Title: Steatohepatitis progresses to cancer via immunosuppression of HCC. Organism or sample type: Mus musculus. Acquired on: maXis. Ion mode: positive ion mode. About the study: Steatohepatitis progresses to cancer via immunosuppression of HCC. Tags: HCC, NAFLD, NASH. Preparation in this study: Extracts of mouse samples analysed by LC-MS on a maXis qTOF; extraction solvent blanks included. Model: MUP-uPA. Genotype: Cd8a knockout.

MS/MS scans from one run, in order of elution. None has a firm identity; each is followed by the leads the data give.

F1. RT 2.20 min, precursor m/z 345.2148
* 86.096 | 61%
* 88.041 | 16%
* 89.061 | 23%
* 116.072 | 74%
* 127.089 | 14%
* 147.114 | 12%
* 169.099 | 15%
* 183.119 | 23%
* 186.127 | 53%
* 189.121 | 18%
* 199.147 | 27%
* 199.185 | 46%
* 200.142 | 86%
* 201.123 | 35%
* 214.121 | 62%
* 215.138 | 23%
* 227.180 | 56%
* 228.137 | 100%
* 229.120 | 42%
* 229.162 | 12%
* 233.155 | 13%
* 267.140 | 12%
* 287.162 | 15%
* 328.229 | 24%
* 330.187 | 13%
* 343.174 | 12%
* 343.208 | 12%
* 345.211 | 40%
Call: Tentative composition C15H29N4O5+. A better scan would help confirm this. Estimated probability 0.81.
Annotated peaks: 287.162 = C13H23N2O5+ loss of C2H6N2; 229.120 = C10H17N2O4+; 228.137 = C10H18N3O3+; 214.121 = C9H16N3O3+; 201.123 = C9H17N2O3+; 199.147 = C10H19N2O2+; 169.099 = C8H13N2O2+; 147.114 = C6H15N2O2+; 116.072 = C5H10NO2+; 89.061 = C4H9O2+; 88.041 = C3H6NO2+; 86.096 = C5H12N+

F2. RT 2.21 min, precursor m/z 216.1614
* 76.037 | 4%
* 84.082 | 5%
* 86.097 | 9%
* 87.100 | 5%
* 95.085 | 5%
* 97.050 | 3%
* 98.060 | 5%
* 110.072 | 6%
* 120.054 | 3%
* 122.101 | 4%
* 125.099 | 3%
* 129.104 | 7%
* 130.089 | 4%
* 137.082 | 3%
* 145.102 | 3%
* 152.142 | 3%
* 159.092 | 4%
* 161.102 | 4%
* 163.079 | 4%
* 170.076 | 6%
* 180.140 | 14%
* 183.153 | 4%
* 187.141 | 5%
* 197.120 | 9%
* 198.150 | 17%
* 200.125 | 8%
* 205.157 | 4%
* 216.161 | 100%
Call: Tentative composition C11H22NO3+.

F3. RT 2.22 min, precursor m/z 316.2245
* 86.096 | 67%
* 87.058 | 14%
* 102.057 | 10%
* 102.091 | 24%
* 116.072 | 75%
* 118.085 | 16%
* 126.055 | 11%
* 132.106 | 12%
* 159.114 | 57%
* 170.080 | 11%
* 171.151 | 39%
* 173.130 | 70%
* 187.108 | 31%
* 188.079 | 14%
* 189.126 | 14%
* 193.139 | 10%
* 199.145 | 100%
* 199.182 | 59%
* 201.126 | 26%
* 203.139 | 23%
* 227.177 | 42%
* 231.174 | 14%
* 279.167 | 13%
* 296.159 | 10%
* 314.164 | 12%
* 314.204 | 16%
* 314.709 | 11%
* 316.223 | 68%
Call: Tentative composition C15H30N3O4+. A better scan would help confirm this. Estimated probability 0.55.
Annotated peaks: 316.223 = C15H30N3O4+ precursor; 227.177 = C12H23N2O2+ loss of C3H7NO2; 203.139 = C9H19N2O3+; 199.182 = C11H23N2O+; 199.145 = C10H19N2O2+; 189.126 = C8H17N2O3+; 187.108 = C8H15N2O3+; 173.130 = C8H17N2O2+; 171.151 = C9H19N2O+; 159.114 = C7H15N2O2+; 126.055 = C6H8NO2+; 118.085 = C5H12NO2+; 116.072 = C5H10NO2+; 102.091 = C5H12NO+; 102.057 = C4H8NO2+; 87.058 = C3H7N2O+; 86.096 = C5H12N+

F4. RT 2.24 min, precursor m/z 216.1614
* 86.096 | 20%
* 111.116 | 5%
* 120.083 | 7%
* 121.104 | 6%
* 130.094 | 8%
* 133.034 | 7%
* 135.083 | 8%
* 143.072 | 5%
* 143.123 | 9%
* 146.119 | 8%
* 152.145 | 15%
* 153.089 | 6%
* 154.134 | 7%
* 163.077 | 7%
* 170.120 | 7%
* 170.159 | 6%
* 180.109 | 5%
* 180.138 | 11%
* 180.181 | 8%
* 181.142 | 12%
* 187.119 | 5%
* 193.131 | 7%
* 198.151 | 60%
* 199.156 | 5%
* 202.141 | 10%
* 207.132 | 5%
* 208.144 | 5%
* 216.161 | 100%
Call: Tentative composition C11H22NO3+. Estimated probability 0.83.
Annotated peaks: 216.161 = C11H22NO3+ precursor; 198.151 = C11H20NO2+ loss of H2O; 180.138 = C11H18NO+ loss of 2 H2O; 170.120 = C9H16NO2+ loss of C2H6O; 152.145 = C10H18N+ loss of CH2O2 + H2O; 146.119 = C7H16NO2+ loss of C4H6O; 143.072 = C7H11O3+ loss of C4H11N; 135.083 = C9H11O+ loss of C2H11NO2; 121.104 = C9H13+ loss of C2H9NO3; 120.083 = C8H10N+ loss of C3H12O3; 111.116 = C8H15+; 86.096 = C5H12N+

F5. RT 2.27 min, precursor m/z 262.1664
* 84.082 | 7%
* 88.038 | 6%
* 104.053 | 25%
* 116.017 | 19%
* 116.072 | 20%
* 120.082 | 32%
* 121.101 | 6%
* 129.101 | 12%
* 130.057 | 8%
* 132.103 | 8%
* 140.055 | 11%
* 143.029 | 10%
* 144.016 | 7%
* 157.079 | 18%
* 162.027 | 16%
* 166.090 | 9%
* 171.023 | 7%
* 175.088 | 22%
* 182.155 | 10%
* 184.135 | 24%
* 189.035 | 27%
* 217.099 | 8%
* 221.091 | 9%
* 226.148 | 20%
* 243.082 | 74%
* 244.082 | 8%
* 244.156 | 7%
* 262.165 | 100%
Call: Ion formula C12H24NO5+; adduct and structure open. A better scan would help confirm this.

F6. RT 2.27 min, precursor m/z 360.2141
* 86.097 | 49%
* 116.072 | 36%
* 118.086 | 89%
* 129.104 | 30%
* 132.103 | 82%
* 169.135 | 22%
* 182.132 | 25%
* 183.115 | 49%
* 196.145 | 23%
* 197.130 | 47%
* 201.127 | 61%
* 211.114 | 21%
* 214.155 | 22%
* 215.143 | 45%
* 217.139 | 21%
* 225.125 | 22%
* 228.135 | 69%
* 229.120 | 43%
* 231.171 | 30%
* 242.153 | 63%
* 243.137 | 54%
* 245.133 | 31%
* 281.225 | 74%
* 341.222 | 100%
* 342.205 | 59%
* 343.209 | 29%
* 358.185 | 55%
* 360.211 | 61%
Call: Likely formula C16H29N3O6 ([M+H]+, ion C16H30N3O6+). A better scan would help confirm this. Estimated probability 0.90.
Annotated peaks: 360.211 = C16H30N3O6+ precursor; 342.205 = C16H28N3O5+ loss of H2O; 243.137 = C11H19N2O4+; 242.153 = C11H20N3O3+; 231.171 = C11H23N2O3+; 229.120 = C10H17N2O4+; 228.135 = C10H18N3O3+; 225.125 = C11H17N2O3+; 214.155 = C10H20N3O2+; 211.114 = C15H15O+; 197.130 = C10H17N2O2+; 196.145 = C10H18N3O+; 183.115 = C9H15N2O2+; 169.135 = C9H17N2O+; 132.103 = C6H14NO2+; 129.104 = C6H13N2O+; 118.086 = C5H12NO2+; 116.072 = C5H10NO2+; 86.097 = C5H12N+

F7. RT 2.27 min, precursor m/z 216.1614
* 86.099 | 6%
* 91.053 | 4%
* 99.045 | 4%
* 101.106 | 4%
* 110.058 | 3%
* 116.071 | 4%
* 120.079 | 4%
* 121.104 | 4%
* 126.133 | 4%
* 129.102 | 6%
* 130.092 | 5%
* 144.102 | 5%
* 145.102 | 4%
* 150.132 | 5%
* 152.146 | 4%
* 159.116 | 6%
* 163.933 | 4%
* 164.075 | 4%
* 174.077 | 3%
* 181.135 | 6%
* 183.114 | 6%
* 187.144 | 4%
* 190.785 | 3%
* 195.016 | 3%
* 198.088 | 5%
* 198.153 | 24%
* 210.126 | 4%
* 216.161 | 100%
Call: Tentative composition C11H22NO3+. A better scan would help confirm this.

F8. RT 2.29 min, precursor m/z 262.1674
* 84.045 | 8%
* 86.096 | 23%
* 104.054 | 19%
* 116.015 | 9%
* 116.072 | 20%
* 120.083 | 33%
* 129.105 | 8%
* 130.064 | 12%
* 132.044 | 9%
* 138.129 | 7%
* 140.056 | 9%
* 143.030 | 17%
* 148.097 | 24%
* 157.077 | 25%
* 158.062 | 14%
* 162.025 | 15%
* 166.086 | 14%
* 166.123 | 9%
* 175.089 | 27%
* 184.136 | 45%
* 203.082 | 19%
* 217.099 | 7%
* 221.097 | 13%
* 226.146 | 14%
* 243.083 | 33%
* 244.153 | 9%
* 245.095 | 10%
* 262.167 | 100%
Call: Likely formula C12H23NO5 ([M+H]+, ion C12H24NO5+). A better scan would help confirm this. Estimated probability 0.82.
Annotated peaks: 262.167 = C12H24NO5+ precursor; 244.153 = C12H22NO4+ loss of H2O; 226.146 = C12H20NO3+ loss of 2 H2O; 184.136 = C10H18NO2+ loss of C2H6O3; 166.123 = C10H16NO+ loss of C2H8O4; 166.086 = C9H12NO2+ loss of C3H12O3; 148.097 = C6H14NO3+; 140.056 = C3H10NO5+; 138.129 = C9H16N+; 132.044 = C8H6NO+; 130.064 = C9H8N+; 120.083 = C8H10N+; 116.072 = C5H10NO2+; 86.096 = C5H12N+; 84.045 = C4H6NO+

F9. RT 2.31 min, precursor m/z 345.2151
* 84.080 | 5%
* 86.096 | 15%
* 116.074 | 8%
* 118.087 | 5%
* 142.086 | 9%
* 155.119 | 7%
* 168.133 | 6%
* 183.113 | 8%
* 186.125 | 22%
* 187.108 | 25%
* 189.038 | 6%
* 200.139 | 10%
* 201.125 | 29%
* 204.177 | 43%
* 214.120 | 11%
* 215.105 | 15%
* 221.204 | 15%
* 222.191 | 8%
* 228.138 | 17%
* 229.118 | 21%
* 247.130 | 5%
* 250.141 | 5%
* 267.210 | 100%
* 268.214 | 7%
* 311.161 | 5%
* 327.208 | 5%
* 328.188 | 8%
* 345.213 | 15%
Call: Tentative composition C15H29N4O5+. A better scan would help confirm this. Estimated probability 0.81.
Annotated peaks: 345.213 = C15H29N4O5+ precursor; 328.188 = C15H26N3O5+ loss of NH3; 327.208 = C15H27N4O4+ loss of H2O; 250.141 = C9H20N3O5+ loss of C6H9N; 247.130 = C10H19N2O5+ loss of C5H10N2; 229.118 = C10H17N2O4+; 221.204 = C14H25N2+; 215.105 = C9H15N2O4+; 214.120 = C9H16N3O3+; 204.177 = C14H22N+; 201.125 = C9H17N2O3+; 200.139 = C9H18N3O2+; 187.108 = C8H15N2O3+; 186.125 = C8H16N3O2+; 183.113 = C9H15N2O2+; 155.119 = C8H15N2O+; 142.086 = C7H12NO2+; 118.087 = C5H12NO2+; 86.096 = C5H12N+; 84.080 = C5H10N+

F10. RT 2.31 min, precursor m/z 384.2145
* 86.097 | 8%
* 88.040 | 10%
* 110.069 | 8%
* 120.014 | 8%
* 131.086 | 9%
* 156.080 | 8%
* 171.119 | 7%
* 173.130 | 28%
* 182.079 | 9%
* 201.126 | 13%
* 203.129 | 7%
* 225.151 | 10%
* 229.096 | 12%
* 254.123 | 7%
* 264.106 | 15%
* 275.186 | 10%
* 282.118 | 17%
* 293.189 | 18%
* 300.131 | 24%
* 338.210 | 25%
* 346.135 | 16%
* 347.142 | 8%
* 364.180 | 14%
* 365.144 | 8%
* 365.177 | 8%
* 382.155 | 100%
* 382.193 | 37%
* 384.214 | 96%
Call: Tentative composition C18H30N3O6+. This ion alone may not settle the call.

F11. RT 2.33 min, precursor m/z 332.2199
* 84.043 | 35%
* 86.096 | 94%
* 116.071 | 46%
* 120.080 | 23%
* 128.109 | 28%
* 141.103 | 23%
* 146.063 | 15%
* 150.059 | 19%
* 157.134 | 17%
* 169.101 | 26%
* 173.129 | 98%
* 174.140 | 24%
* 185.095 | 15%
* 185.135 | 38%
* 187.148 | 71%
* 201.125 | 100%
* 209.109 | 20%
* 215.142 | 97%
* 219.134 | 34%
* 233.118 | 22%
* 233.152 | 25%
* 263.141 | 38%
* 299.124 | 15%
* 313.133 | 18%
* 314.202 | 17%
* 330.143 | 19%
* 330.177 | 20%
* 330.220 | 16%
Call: Tentative composition C15H30N3O5+. A better scan would help confirm this. Estimated probability 0.69.
Annotated peaks: 233.152 = C10H21N2O4+ loss of C5H9NO; 219.134 = C9H19N2O4+; 215.142 = C10H19N2O3+; 201.125 = C9H17N2O3+; 187.148 = C14H19+; 185.135 = C14H17+; 185.095 = C8H13N2O3+; 173.129 = C8H17N2O2+; 169.101 = C13H13+; 157.134 = C8H17N2O+; 141.103 = C7H13N2O+; 128.109 = C7H14NO+; 120.080 = C8H10N+; 116.071 = C5H10NO2+; 86.096 = C5H12N+; 84.043 = C4H6NO+
Chance of each structure for C15H29N3O5 [M+H]+: Ser-Leu-Leu, CC(C)CC(NC(=O)C(CC(C)C)NC(=O)C(N)CO)C(=O)O, p=0.09; Ser-Ile-Leu, CCC(C)C(NC(=O)C(N)CO)C(=O)NC(CC(C)C)C(=O)O, p=0.04; Ser-Leu-Ile, CCC(C)C(NC(=O)C(CC(C)C)NC(=O)C(N)CO)C(=O)O, p=0.03; Ser-Ile-Ile, CCC(C)C(NC(=O)C(NC(=O)C(N)CO)C(C)CC)C(=O)O, p=0.03; something else, p=0.81

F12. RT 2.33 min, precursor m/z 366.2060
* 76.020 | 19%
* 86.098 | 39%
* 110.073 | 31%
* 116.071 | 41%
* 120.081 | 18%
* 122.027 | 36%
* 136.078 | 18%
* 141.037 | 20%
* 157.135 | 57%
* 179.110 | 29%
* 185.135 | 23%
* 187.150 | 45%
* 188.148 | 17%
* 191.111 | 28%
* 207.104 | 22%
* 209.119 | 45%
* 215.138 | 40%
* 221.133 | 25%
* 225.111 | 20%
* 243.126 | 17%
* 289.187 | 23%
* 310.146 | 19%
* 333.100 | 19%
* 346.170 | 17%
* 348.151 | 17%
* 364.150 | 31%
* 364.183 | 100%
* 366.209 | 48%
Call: Tentative composition C18H28N3O5+. A better scan would help confirm this. Estimated probability 0.76.
Annotated peaks: 243.126 = C12H19O5+; 225.111 = C12H17O4+; 221.133 = C17H17+; 215.138 = C10H19N2O3+; 209.119 = C12H17O3+; 207.104 = C12H15O3+; 187.150 = C14H19+; 185.135 = C14H17+; 157.135 = C8H17N2O+; 136.078 = C8H10NO+; 120.081 = C8H10N+; 116.071 = C5H10NO2+; 110.073 = C5H8N3+; 86.098 = C5H12N+
Chance of each structure for C18H27N3O5 [M+H]+: Leu-Ala-Tyr, CC(C)CC(N)C(=O)NC(C)C(=O)NC(Cc1ccc(O)cc1)C(=O)O, p=0.06; Leu-Ser-Phe, CC(C)CC(N)C(=O)NC(CO)C(=O)NC(Cc1ccccc1)C(=O)O, p=0.04; Leu-Phe-Ser, CC(C)CC(N)C(=O)NC(Cc1ccccc1)C(=O)NC(CO)C(=O)O, p=0.04; Ile-Ala-Tyr, CCC(C)C(N)C(=O)NC(C)C(=O)NC(Cc1ccc(O)cc1)C(=O)O, p=0.03; Phe-Leu-Ser, CC(C)CC(NC(=O)C(N)Cc1ccccc1)C(=O)NC(CO)C(=O)O, p=0.03; something else, p=0.80

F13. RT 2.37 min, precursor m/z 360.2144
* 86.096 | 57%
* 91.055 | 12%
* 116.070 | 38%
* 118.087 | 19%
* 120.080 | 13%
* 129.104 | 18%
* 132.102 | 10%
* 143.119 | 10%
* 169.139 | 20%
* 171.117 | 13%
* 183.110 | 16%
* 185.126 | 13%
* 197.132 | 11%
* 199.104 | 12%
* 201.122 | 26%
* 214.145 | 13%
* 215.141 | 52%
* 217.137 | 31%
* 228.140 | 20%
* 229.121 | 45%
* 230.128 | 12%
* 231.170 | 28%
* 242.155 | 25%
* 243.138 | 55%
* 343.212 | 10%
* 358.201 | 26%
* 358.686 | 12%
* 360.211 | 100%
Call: Likely formula C16H29N3O6 ([M+H]+, ion C16H30N3O6+). Estimated probability 0.88.
Annotated peaks: 360.211 = C16H30N3O6+ precursor; 231.170 = C11H23N2O3+; 229.121 = C10H17N2O4+; 228.140 = C15H18NO+; 217.137 = C13H17N2O+; 215.141 = C10H19N2O3+; 214.145 = C11H20NO3+; 171.117 = C13H15+; 143.119 = C7H15N2O+; 132.102 = C6H14NO2+; 129.104 = C6H13N2O+; 118.087 = C5H12NO2+; 116.070 = C5H10NO2+; 91.055 = C7H7+; 86.096 = C5H12N+

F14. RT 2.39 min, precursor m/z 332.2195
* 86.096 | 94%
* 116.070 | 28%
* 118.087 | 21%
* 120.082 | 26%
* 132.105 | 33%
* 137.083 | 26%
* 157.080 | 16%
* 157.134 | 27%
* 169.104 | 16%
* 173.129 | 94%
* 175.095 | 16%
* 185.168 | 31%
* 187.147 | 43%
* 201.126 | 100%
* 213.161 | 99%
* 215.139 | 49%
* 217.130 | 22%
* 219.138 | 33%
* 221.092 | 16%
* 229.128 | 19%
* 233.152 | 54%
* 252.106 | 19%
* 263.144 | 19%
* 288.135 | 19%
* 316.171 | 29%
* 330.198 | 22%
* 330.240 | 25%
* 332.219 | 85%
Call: Likely formula C15H29N3O5 ([M+H]+, ion C15H30N3O5+). A better scan would help confirm this. Estimated probability 0.85.
Annotated peaks: 332.219 = C15H30N3O5+ precursor; 233.152 = C10H21N2O4+ loss of C5H9NO; 219.138 = C14H19O2+; 215.139 = C10H19N2O3+; 213.161 = C11H21N2O2+; 185.168 = C10H21N2O+; 173.129 = C8H17N2O2+; 169.104 = C13H13+; 157.134 = C8H17N2O+; 137.083 = C5H13O4+; 120.082 = C8H10N+; 118.087 = C5H12NO2+; 116.070 = C5H10NO2+; 86.096 = C5H12N+

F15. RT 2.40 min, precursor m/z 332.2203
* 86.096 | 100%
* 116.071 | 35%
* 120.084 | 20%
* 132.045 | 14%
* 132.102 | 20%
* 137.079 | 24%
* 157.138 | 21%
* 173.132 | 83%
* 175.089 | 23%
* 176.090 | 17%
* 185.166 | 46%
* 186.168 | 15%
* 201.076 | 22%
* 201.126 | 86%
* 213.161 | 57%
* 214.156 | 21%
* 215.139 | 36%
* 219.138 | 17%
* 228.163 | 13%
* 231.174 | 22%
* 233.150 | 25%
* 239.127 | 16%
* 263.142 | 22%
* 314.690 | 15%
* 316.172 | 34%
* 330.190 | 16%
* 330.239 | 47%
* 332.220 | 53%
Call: Tentative composition C15H30N3O5+. Estimated probability 0.58.
Annotated peaks: 332.220 = C15H30N3O5+ precursor; 239.127 = C13H19O4+ loss of C2H11N3O; 233.150 = C10H21N2O4+ loss of C5H9NO; 231.174 = C11H23N2O3+; 228.163 = C12H22NO3+; 215.139 = C10H19N2O3+; 214.156 = C10H20N3O2+; 213.161 = C11H21N2O2+; 201.126 = C9H17N2O3+; 185.166 = C10H21N2O+; 175.089 = C10H11N2O+; 173.132 = C13H17+; 132.102 = C6H14NO2+; 132.045 = C8H6NO+; 116.071 = C5H10NO2+; 86.096 = C5H12N+
Chance of each structure for C15H29N3O5 [M+H]+: Ser-Ile-Ile, CCC(C)C(NC(=O)C(NC(=O)C(N)CO)C(C)CC)C(=O)O, p=0.22; Ser-Ile-Leu, CCC(C)C(NC(=O)C(N)CO)C(=O)NC(CC(C)C)C(=O)O, p=0.07; Ser-Leu-Leu, CC(C)CC(NC(=O)C(CC(C)C)NC(=O)C(N)CO)C(=O)O, p=0.03; Ile-Ser-Ile, CCC(C)C(N)C(=O)NC(CO)C(=O)NC(C(=O)O)C(C)CC, p=0.03; Leu-Ser-Ile, CCC(C)C(NC(=O)C(CO)NC(=O)C(N)CC(C)C)C(=O)O, p=0.03; something else, p=0.62

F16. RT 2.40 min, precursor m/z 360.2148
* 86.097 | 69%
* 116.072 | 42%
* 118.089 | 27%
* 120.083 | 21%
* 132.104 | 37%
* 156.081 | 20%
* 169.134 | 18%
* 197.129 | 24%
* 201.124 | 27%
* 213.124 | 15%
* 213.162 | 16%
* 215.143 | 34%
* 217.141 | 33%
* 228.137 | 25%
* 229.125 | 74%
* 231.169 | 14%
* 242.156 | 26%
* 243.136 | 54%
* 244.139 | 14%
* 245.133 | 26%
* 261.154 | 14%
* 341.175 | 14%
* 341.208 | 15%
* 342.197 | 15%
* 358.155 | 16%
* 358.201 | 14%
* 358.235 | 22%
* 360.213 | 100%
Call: Likely formula C16H29N3O6 ([M+H]+, ion C16H30N3O6+). Estimated probability 0.85.
Annotated peaks: 360.213 = C16H30N3O6+ precursor; 245.133 = C14H17N2O2+; 243.136 = C11H19N2O4+; 231.169 = C11H23N2O3+; 229.125 = C15H17O2+; 215.143 = C15H19O+; 213.162 = C11H21N2O2+; 213.124 = C10H17N2O3+; 201.124 = C9H17N2O3+; 197.129 = C10H17N2O2+; 169.134 = C9H17N2O+; 156.081 = C11H10N+; 132.104 = C6H14NO2+; 120.083 = C8H10N+; 118.089 = C5H12NO2+; 116.072 = C5H10NO2+; 86.097 = C5H12N+

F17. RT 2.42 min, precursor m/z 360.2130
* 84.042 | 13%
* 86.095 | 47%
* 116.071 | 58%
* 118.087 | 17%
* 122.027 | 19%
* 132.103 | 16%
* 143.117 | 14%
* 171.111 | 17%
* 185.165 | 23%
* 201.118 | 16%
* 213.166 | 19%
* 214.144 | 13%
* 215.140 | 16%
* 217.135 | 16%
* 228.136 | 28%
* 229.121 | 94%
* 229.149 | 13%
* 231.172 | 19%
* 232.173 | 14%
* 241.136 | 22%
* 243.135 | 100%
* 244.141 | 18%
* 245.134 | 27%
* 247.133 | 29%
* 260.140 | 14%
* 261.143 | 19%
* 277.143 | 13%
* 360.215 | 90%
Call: Likely formula C16H29N3O6 ([M+H]+, ion C16H30N3O6+). Estimated probability 0.86.
Annotated peaks: 360.215 = C16H30N3O6+ precursor; 260.140 = C14H18N3O2+; 243.135 = C11H19N2O4+; 241.136 = C15H17N2O+; 232.173 = C15H22NO+; 231.172 = C11H23N2O3+; 229.121 = C10H17N2O4+; 228.136 = C10H18N3O3+; 217.135 = C13H17N2O+; 215.140 = C10H19N2O3+; 214.144 = C11H20NO3+; 185.165 = C10H21N2O+; 143.117 = C7H15N2O+; 132.103 = C6H14NO2+; 118.087 = C5H12NO2+; 116.071 = C5H10NO2+

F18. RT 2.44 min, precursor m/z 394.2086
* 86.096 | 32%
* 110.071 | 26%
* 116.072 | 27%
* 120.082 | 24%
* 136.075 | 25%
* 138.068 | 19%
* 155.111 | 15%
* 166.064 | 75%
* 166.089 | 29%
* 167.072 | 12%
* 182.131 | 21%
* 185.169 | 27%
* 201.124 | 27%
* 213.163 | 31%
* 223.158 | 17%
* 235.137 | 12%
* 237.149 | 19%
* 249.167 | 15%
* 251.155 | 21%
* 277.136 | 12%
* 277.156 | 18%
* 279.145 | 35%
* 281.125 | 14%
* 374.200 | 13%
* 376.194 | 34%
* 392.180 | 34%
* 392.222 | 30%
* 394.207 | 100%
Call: Tentative composition C18H28N5O5+. A better scan would help confirm this. Estimated probability 0.75.
Annotated peaks: 394.207 = C18H28N5O5+ precursor; 281.125 = C12H17N4O4+; 279.145 = C13H19N4O3+; 251.155 = C17H19N2+; 237.149 = C14H21O3+; 201.124 = C9H17N2O3+; 182.131 = C9H16N3O+; 167.072 = C9H11O3+; 166.089 = C9H12NO2+; 166.064 = C12H8N+; 138.068 = C6H8N3O+; 136.075 = C8H10NO+; 120.082 = C8H10N+; 116.072 = C5H10NO2+; 110.071 = C5H8N3+; 86.096 = C5H12N+

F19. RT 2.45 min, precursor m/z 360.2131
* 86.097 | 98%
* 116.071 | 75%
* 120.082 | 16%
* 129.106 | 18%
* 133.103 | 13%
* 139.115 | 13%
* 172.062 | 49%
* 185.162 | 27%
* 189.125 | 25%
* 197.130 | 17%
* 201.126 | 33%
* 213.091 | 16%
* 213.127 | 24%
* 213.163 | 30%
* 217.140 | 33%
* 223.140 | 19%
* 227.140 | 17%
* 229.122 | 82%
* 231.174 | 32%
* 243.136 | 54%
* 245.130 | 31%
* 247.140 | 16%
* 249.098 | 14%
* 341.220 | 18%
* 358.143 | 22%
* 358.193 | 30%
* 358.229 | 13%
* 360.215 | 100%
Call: Likely formula C16H29N3O6 ([M+H]+, ion C16H30N3O6+). A better scan would help confirm this. Estimated probability 0.77.
Annotated peaks: 360.215 = C16H30N3O6+ precursor; 245.130 = C14H17N2O2+; 243.136 = C11H19N2O4+; 231.174 = C11H23N2O3+; 227.140 = C11H19N2O3+; 213.163 = C11H21N2O2+; 213.091 = C14H13O2+; 197.130 = C10H17N2O2+; 189.125 = C8H17N2O3+; 172.062 = C7H10NO4+; 133.103 = C10H13+; 120.082 = C8H10N+; 116.071 = C5H10NO2+; 86.097 = C5H12N+
